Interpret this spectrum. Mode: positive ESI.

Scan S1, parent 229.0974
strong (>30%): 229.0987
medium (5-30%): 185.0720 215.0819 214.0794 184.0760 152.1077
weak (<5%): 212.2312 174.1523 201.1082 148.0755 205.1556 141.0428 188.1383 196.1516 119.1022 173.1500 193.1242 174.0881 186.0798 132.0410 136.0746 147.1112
Losses from the precursor: CH3NO to 184.0760. It comes off at 3.9 min.

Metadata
Source: Homo sapiens
MS platform: maXis
Study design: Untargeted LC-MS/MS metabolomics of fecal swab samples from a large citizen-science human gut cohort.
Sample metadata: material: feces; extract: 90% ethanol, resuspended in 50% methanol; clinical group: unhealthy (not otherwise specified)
Project: AmericanGut3K dataset
Keywords: Fecal
